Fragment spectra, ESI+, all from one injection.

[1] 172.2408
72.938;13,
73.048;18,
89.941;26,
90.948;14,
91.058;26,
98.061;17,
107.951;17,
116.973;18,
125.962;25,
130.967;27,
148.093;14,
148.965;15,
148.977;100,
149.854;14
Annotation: No formula scored well. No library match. tR 209 s.

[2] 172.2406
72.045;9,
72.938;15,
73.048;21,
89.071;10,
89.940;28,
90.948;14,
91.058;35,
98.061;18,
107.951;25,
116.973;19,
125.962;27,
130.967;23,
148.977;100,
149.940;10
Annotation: No formula scored well. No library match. tR 233 s.

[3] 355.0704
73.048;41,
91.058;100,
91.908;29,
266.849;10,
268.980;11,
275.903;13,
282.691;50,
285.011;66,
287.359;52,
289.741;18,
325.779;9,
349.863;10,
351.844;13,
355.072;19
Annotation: Likely siloxane background ion. This scan alone may not settle the call. Confidence 0.93. tR 241 s.

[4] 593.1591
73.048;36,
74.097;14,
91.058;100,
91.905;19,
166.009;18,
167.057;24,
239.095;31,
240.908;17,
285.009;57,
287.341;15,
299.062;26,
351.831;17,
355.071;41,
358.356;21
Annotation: Likely siloxane background ion. This scan alone may not settle the call. Confidence 0.93. tR 213 s.

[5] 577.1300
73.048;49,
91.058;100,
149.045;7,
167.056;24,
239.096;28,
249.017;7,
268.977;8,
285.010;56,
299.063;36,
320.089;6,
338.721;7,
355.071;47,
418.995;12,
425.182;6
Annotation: Likely siloxane background ion. Confidence 0.95. tR 225 s.

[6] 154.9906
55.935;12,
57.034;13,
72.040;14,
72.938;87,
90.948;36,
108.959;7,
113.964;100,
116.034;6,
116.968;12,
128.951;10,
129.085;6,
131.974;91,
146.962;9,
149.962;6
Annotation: Likely inorganic or metal-containing ion. Confidence 0.80. tR 233 s.

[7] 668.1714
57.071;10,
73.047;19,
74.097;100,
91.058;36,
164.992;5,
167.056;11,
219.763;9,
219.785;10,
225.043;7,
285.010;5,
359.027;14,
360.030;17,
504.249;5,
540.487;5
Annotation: Candidate ion formulas, none certain: C26H38NO15S2+ 0.11. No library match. tR 227 s.

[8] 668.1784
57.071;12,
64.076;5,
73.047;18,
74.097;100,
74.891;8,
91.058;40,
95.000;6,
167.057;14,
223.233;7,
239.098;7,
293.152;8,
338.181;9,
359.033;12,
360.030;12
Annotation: No formula scored well. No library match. tR 232 s.

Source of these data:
Acquired on: Q Exactive HF
Run type: standard
Data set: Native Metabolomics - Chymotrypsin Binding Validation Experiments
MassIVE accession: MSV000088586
